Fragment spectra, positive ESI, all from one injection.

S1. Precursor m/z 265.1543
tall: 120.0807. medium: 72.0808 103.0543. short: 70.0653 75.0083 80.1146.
Likely Phenylalanylvaline, CC(C)C(NC(=O)C(N)Cc1ccccc1)C(=O)O or a close isomer (C14H20N2O3, [M+H]+). Confidence 0.79. It comes off at 99 s. Energy setting: 50.
Peak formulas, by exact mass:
72.0808: C4H10N+
103.0543: C8H7+
120.0807: C8H10N+
Ranked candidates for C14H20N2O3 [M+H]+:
Phenylalanylvaline, CC(C)C(NC(=O)C(N)Cc1ccccc1)C(=O)O (79%)
none of these (21%)

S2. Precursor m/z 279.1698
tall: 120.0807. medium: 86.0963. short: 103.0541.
Tentatively H-Phe-Leu-OH, CC(C)CC(NC(=O)C(N)Cc1ccccc1)C(=O)O or a related isomer (C15H22N2O3, [M+H]+). Confidence 0.55. It comes off at 104 s. Energy setting: 50.
Peak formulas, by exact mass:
86.0963: C5H12N+
103.0541: C8H7+
120.0807: C8H10N+

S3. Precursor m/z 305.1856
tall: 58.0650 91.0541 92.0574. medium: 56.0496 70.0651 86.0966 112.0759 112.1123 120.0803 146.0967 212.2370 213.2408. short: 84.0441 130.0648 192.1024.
Ion formula probably C17H25N2O3+. A better scan would help confirm this. Confidence 0.76. The spectrum may be mixed. It comes off at 98 s. Energy setting: 50.
Peak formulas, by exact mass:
56.0496: C3H6N+
58.0650: C3H8N+
70.0651: C4H8N+
84.0441: C4H6NO+
86.0966: C5H12N+
91.0541: C7H7+
112.0759: C6H10NO+
112.1123: C7H14N+
120.0803: C8H10N+
130.0648: C9H8N+
146.0967: C10H12N+
192.1024: C11H14NO2+
Ranked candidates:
Ethylaminobenzylmethylcarbonyl group, CCCCC(C(=O)O)N1CCNC(Cc2ccccc2)C1=O as [M+H]+ (16%)
CC(C)CC(NCCNC(Cc1ccccc1)C(=O)O)C(=O)O as [M+H-H2O]+ (in silico) (3%)
none of these (81%)

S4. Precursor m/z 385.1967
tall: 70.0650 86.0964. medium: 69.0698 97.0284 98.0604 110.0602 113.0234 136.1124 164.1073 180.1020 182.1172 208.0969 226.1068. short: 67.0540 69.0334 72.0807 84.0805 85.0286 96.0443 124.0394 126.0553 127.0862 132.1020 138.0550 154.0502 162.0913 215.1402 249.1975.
Neutral losses: C8H13NO5 to 182.1172. Formula candidates: C18H29N2O7+, score 0.77. Top candidate: [M+H]+ of C18H28N2O7. Assuming C18H29N2O7+: fragments: 226.1068 C11H16NO4+, 208.0969 C11H14NO3+, 182.1172 C10H16NO2+, 180.1020 C10H14NO2+, 164.1073 C10H14NO+, 162.0913 C10H12NO+, 154.0502 C7H8NO3+, 138.0550 C7H8NO2+, 136.1124 C9H14N+, 132.1020 C6H14NO2+, 127.0862 C6H11N2O+, 126.0553 C6H8NO2+, 124.0394 C6H6NO2+, 113.0234 C5H5O3+, 110.0602 C6H8NO+, 98.0604 C5H8NO+, 97.0284 C5H5O2+, 96.0443 C5H6NO+, 86.0964 C5H12N+, 85.0286 C4H5O2+, 84.0805 C5H10N+, 72.0807 C4H10N+, 70.0650 C4H8N+, 69.0698 C5H9+, 69.0334 C4H5O+, 67.0540 C5H7+. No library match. It comes off at 105 s. Energy setting: 50.

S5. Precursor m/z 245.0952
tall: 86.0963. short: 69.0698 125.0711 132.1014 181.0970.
Likely formula C10H16N2O3S ([M+H]+, ion C10H17N2O3S+). Confidence 0.76. The spectrum may be mixed. It comes off at 104 s. Energy setting: 50.
Peak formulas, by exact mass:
69.0698: C5H9+
86.0963: C5H12N+
181.0970: C9H13N2O2+ loss of CH4OS
Ranked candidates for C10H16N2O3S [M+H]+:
Cyclo(L-Pro-OMet), C[S+]([O-])CCC1NC(=O)C2CCCN2C1=O (15%)
none of these (85%)

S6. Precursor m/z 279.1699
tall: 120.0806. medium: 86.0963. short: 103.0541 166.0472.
Tentatively H-Phe-Leu-OH, CC(C)CC(NC(=O)C(N)Cc1ccccc1)C(=O)O or a related isomer (C15H22N2O3, [M+H]+). Confidence 0.54. It comes off at 99 s. Energy setting: 50.
Peak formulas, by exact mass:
86.0963: C5H12N+
103.0541: C8H7+
120.0806: C8H10N+

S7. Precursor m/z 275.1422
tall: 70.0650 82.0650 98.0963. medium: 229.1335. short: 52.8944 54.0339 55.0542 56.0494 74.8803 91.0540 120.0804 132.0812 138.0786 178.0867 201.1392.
Likely formula C12H22N2O3S ([M+H]+, ion C12H23N2O3S+). A better scan would help confirm this. Confidence 0.73. The spectrum may be mixed. It comes off at 99 s. Energy setting: 50.
Peak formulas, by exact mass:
54.0339: C3H4N+
55.0542: C4H7+
56.0494: C3H6N+
70.0650: C4H8N+
82.0650: C5H8N+
91.0540: C7H7+
98.0963: C6H12N+
120.0804: C8H10N+
132.0812: C9H10N+
178.0867: C10H12NO2+ loss of C2H11NOS

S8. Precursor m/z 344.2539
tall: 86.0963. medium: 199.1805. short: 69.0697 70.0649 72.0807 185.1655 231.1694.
Tentatively Leu-Ile-Val, CCC(C)C(NC(=O)C(N)CC(C)C)C(=O)NC(C(=O)O)C(C)C or a related isomer (C17H33N3O4, [M+H]+). Confidence 0.52. It comes off at 105 s. Energy setting: 50.
Peak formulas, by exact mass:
69.0697: C5H9+
72.0807: C4H10N+
86.0963: C5H12N+
199.1805: C11H23N2O+
Ranked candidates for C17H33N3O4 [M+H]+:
Ile-Ile-Val, CCC(C)C(N)C(=O)NC(C(=O)NC(C(=O)O)C(C)C)C(C)CC (18%)
Leu-Ile-Val, CCC(C)C(NC(=O)C(N)CC(C)C)C(=O)NC(C(=O)O)C(C)C (7%)
Ile-Leu-Val, CCC(C)C(N)C(=O)NC(CC(C)C)C(=O)NC(C(=O)O)C(C)C (7%)
Leu-Leu-Val, CC(C)CC(N)C(=O)NC(CC(C)C)C(=O)NC(C(=O)O)C(C)C (5%)
none of these (63%)

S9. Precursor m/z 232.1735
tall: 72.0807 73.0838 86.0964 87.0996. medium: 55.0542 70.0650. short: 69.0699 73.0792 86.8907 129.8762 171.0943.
Tentatively ValylIsoleucine, CCC(C)C(NC(=O)C(N)C(C)C)C(=O)O or a related isomer (C11H22N2O3, [M+H]+). The selected precursor is its M+1 isotope peak. Confidence 0.51. It comes off at 98 s. Energy setting: 50.

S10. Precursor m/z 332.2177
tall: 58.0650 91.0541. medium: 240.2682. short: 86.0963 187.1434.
Likely formula C15H29N3O5 ([M+H]+, ion C15H30N3O5+). A better scan would help confirm this. Confidence 0.92. The spectrum may be mixed. It comes off at 98 s. Energy setting: 50.
Peak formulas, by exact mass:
58.0650: C3H8N+
86.0963: C5H12N+
91.0541: C7H7+
Ranked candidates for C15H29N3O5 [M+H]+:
Ile-Thr-Val, CCC(C)C(N)C(=O)NC(C(=O)NC(C(=O)O)C(C)C)C(C)O (45%)
Leu-Thr-Val, CC(C)CC(N)C(=O)NC(C(=O)NC(C(=O)O)C(C)C)C(C)O (7%)
none of these (48%)

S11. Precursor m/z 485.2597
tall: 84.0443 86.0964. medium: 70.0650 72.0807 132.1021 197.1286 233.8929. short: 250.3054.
Ion formula probably C22H37N4O8+. Confidence 0.68. It comes off at 103 s. Energy setting: 50.
Peak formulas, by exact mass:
70.0650: C4H8N+
72.0807: C4H10N+
84.0443: C4H6NO+
86.0964: C5H12N+
132.1021: C6H14NO2+
197.1286: C10H17N2O2+

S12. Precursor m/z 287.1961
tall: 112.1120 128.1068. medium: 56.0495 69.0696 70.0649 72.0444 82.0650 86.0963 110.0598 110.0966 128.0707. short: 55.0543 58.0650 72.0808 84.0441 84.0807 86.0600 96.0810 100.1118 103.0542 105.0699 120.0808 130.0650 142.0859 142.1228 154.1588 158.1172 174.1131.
Ion formula probably C14H27N2O4+. Likely class: Carboxylic acids and derivatives. Confidence 0.84. It comes off at 101 s. Energy setting: 50.
Peak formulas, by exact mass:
55.0543: C4H7+
56.0495: C3H6N+
58.0650: C3H8N+
69.0696: C5H9+
70.0649: C4H8N+
72.0444: C3H6NO+
72.0808: C4H10N+
82.0650: C5H8N+
84.0441: C4H6NO+
86.0600: C4H8NO+
86.0963: C5H12N+
100.1118: C6H14N+
103.0542: C8H7+
105.0699: C8H9+
110.0598: C6H8NO+
110.0966: C7H12N+
112.1120: C7H14N+
120.0808: C8H10N+
128.0707: C6H10NO2+
128.1068: C7H14NO+
130.0650: C9H8N+
142.0859: C7H12NO2+
142.1228: C8H16NO+
154.1588: C10H20N+
158.1172: C8H16NO2+
174.1131: C8H16NO3+

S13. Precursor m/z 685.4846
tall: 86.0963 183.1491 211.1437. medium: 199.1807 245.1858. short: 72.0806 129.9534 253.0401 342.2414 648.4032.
Fragments with one fitting formula: 86.0963 C5H12N+, 72.0806 C4H10N+. Possible markers: 86.0963 (leucine or isoleucine immonium). Formula candidates: C33H69N2O12+, score 0.21. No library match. It comes off at 105 s. Energy setting: 50.

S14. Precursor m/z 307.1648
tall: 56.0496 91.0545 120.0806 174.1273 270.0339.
Likely formula C16H22N2O4 ([M+H]+, ion C16H23N2O4+). Confidence 0.71. It comes off at 99 s. Energy setting: 50.
Peak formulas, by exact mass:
56.0496: C3H6N+
91.0545: C7H7+
120.0806: C8H10N+
174.1273: C12H16N+
Ranked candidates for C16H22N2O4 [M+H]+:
benzyl 4-[methoxy(methyl)carbamoyl]piperidine-1-carboxylate, CON(C)C(=O)C1CCN(C(=O)OCc2ccccc2)CC1 (15%)
none of these (85%)

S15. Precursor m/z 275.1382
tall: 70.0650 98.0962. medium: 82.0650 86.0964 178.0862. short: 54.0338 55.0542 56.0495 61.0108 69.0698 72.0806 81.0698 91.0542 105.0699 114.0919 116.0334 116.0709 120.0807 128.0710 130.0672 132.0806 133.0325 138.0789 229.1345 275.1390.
Likely formula C15H18N2O3 ([M+H]+, ion C15H19N2O3+). Likely class: Carboxylic acids and derivatives. Confidence 0.86. It comes off at 101 s. Energy setting: 50.
Peak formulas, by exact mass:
55.0542: C4H7+
56.0495: C3H6N+
69.0698: C5H9+
70.0650: C4H8N+
72.0806: C4H10N+
81.0698: C6H9+
82.0650: C5H8N+
86.0964: C5H12N+
91.0542: C7H7+
98.0962: C6H12N+
120.0807: C8H10N+
128.0710: C6H10NO2+
132.0806: C9H10N+
178.0862: C10H12NO2+ loss of C5H7NO
275.1390: precursor

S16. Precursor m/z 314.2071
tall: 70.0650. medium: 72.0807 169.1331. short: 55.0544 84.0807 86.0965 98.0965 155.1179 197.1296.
Tentatively Pro-Val-Val, CC(C)C(NC(=O)C(NC(=O)C1CCCN1)C(C)C)C(=O)O or a related isomer (C15H27N3O4, [M+H]+). Confidence 0.66. It comes off at 98 s. Energy setting: 50.
Peak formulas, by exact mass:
70.0650: C4H8N+
72.0807: C4H10N+
98.0965: C6H12N+
169.1331: C9H17N2O+
Ranked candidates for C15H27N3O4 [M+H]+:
Pro-Val-Val, CC(C)C(NC(=O)C(NC(=O)C1CCCN1)C(C)C)C(=O)O (66%)
none of these (34%)

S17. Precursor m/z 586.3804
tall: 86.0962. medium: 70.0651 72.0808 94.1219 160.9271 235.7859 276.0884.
Ion formula probably C28H52N5O8+. Confidence 0.63. It comes off at 98 s. Energy setting: 50.
Peak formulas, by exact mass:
70.0651: C4H8N+
72.0808: C4H10N+
86.0962: C5H12N+
276.0884: C15H10N5O+

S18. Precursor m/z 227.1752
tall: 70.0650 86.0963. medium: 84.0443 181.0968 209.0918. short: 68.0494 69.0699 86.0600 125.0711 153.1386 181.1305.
Likely formula C12H22N2O2 ([M+H]+, ion C12H23N2O2+). Confidence 0.75. The spectrum may be mixed. It comes off at 105 s. Energy setting: 50.
Peak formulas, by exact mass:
68.0494: C4H6N+
69.0699: C5H9+
70.0650: C4H8N+
84.0443: C4H6NO+
86.0600: C4H8NO+
86.0963: C5H12N+
125.0711: C6H9N2O+

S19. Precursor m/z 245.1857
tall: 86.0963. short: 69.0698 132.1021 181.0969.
Tentatively H-Leu-Ile-OH, CCC(C)C(NC(=O)C(N)CC(C)C)C(=O)O or a related isomer (C12H24N2O3, [M+H]+). Confidence 0.52. It comes off at 98 s. Energy setting: 50.
Peak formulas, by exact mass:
69.0698: C5H9+
86.0963: C5H12N+
Ranked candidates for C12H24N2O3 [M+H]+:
Isoleucylisoleucine, CCC(C)C(N)C(=O)NC(C(=O)O)C(C)CC (6%)
Leucylleucine, CC(C)CC(N)C(=O)NC(CC(C)C)C(=O)O (5%)
H-Leu-Ile-OH, CCC(C)C(NC(=O)C(N)CC(C)C)C(=O)O (5%)
H-Ile-Leu-OH, CCC(C)C(N)C(=O)NC(CC(C)C)C(=O)O (4%)
none of these (80%)

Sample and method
Instrument: Thermo Orbitrap Exploris 240
Run type: pooled QC
This injection: material: Bacterial cells
Study: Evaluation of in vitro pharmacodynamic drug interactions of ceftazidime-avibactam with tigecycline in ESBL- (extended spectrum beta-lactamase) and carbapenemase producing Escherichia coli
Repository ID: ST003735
